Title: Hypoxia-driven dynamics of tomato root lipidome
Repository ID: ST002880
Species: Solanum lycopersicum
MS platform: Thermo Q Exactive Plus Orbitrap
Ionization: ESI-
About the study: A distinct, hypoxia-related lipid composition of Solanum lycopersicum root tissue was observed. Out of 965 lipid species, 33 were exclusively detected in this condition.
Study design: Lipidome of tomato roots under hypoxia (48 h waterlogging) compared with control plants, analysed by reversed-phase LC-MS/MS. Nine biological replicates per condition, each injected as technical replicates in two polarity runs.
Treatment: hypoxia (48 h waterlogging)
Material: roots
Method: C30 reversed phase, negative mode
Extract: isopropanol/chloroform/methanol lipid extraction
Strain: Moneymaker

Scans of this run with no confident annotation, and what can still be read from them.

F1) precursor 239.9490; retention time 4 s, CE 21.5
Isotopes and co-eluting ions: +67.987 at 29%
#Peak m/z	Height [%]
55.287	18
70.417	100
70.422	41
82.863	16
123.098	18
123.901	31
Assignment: Reads as inorganic or metal-containing ion. A better scan would help confirm this. (p = 0.78)

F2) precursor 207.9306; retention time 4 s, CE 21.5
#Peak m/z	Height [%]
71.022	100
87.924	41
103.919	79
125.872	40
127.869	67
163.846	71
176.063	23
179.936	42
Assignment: Reads as inorganic or metal-containing ion. (p = 0.80)

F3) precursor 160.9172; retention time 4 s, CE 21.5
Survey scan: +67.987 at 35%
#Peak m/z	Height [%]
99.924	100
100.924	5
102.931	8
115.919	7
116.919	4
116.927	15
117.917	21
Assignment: Reads as inorganic or metal-containing ion. (p = 0.80)

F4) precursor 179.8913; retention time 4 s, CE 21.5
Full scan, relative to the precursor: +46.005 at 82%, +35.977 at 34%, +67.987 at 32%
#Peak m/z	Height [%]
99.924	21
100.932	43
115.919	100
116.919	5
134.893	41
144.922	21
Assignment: Reads as inorganic or metal-containing ion. (p = 0.80)

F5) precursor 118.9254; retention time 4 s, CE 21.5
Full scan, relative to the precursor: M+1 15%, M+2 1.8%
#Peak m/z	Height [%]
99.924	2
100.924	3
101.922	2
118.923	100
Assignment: Reads as inorganic or metal-containing ion. (p = 0.80)

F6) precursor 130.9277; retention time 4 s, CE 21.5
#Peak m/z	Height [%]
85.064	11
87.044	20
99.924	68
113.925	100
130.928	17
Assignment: Reads as inorganic or metal-containing ion. (p = 0.80)

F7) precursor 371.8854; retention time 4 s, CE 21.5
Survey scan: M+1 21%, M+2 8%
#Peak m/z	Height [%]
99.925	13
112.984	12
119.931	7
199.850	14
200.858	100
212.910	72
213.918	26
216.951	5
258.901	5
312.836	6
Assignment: Reads as inorganic or metal-containing ion. (p = 0.80)

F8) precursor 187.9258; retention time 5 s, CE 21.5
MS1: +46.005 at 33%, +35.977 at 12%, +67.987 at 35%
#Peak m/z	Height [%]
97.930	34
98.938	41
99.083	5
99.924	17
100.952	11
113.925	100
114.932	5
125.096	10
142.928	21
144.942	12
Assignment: Reads as inorganic or metal-containing ion. (p = 0.80)

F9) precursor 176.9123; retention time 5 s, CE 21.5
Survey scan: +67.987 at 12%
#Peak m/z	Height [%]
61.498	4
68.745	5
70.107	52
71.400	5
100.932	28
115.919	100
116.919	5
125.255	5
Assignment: Reads as inorganic or metal-containing ion. A better scan would help confirm this. (p = 0.78)

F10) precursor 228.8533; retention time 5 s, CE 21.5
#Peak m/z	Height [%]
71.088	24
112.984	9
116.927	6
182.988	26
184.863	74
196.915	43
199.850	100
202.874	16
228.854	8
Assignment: Reads as inorganic or metal-containing ion. (p = 0.80) The spectrum may be mixed.

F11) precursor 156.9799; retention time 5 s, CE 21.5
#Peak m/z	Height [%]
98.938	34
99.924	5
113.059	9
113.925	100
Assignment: Reads as inorganic or metal-containing ion. (p = 0.80)

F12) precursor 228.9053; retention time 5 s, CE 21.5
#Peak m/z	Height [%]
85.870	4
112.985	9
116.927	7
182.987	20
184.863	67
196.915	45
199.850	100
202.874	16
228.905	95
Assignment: Reads as inorganic or metal-containing ion. (p = 0.80) The spectrum may be mixed.

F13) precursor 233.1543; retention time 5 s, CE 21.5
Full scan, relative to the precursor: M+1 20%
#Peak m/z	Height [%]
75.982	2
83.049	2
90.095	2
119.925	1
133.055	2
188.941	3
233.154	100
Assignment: Reads as inorganic or metal-containing ion. A better scan would help confirm this. (p = 0.78)

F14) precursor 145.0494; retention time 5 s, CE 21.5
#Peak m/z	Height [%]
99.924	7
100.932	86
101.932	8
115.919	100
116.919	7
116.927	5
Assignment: Reads as inorganic or metal-containing ion. (p = 0.80) The spectrum may be mixed.

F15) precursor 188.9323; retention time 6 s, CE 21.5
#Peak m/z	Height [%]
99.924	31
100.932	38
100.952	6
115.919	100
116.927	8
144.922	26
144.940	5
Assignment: Reads as inorganic or metal-containing ion. (p = 0.80) The spectrum may be mixed.

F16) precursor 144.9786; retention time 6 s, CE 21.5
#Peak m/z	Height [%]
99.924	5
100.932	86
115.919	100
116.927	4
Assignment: Reads as inorganic or metal-containing ion. (p = 0.80) The spectrum may be mixed.

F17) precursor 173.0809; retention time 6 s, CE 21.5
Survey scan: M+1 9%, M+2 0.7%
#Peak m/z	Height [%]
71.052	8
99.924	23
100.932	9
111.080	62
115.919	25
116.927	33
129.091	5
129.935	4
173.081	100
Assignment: Reads as inorganic or metal-containing ion. (p = 0.80)

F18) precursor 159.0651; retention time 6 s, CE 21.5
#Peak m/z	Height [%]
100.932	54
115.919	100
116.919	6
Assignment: Reads as inorganic or metal-containing ion. (p = 0.80) The spectrum may be mixed.

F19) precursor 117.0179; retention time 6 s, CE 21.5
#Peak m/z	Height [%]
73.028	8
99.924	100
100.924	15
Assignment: Reads as inorganic or metal-containing ion. (p = 0.80) The spectrum may be mixed.

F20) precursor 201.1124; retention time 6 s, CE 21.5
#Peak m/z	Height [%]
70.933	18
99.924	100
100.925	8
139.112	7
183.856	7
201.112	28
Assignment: Reads as inorganic or metal-containing ion. A better scan would help confirm this. (p = 0.78) The spectrum may be mixed.

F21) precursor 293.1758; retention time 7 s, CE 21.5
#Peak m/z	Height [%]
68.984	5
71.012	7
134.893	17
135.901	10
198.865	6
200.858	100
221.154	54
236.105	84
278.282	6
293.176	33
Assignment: Likely formula C17H26O4 ([M-H]-, ion C17H25O4-). (p = 0.97) The spectrum may be mixed.
Peaks: 221.154: C14H21O2-; 236.105: C13H16O4-•; 293.176: C17H25O4- (precursor)

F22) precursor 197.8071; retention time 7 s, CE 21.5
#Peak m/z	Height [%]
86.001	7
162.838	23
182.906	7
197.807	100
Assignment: Reads as inorganic or metal-containing ion. A better scan would help confirm this. (p = 0.78) The spectrum may be mixed.

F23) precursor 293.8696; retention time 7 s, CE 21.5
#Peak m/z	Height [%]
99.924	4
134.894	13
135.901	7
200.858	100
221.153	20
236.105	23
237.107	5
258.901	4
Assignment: Reads as inorganic or metal-containing ion. (p = 0.80)

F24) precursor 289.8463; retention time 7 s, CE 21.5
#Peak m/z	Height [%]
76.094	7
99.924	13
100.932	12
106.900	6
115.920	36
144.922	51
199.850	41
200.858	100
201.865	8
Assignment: Reads as inorganic or metal-containing ion. (p = 0.80)

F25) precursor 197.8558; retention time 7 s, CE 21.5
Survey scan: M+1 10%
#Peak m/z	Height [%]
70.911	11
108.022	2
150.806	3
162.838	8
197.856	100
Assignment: Reads as inorganic or metal-containing ion. (p = 0.65)

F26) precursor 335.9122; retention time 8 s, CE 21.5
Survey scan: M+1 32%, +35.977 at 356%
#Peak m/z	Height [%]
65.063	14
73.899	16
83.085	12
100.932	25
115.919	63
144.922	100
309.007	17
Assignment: Reads as inorganic or metal-containing ion. (p = 0.80)

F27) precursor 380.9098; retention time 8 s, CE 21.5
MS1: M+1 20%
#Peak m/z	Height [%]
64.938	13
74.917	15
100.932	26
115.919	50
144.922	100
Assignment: Reads as inorganic or metal-containing ion. (p = 0.80)

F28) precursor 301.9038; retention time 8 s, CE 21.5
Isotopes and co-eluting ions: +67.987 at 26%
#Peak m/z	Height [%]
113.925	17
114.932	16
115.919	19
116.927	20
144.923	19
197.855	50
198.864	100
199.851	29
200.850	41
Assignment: Reads as inorganic or metal-containing ion. (p = 0.80)

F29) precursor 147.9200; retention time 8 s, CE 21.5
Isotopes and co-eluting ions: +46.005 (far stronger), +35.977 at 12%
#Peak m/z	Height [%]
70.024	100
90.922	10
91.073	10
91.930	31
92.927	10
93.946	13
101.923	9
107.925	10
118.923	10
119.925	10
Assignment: Reads as inorganic or metal-containing ion. (p = 0.80)

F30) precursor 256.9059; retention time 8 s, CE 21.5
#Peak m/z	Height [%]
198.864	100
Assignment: Reads as inorganic or metal-containing ion. (p = 0.65)

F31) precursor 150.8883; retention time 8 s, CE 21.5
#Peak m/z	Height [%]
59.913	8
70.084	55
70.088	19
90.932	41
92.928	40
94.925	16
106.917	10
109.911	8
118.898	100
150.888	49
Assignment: Reads as inorganic or metal-containing ion. (p = 0.80)

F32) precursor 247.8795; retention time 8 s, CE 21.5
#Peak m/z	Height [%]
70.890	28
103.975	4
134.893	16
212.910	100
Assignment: Reads as inorganic or metal-containing ion. (p = 0.65)

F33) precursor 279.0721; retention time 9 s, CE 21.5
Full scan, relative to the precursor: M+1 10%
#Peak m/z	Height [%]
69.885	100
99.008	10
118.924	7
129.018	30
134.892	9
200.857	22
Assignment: The ion is C10H15O9-. A better scan would help confirm this. Much of the strong signal is not assigned to this ion.

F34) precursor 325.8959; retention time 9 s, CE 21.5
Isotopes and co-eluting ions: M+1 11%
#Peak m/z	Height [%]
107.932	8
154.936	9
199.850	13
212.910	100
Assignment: Reads as inorganic or metal-containing ion. (p = 0.65)
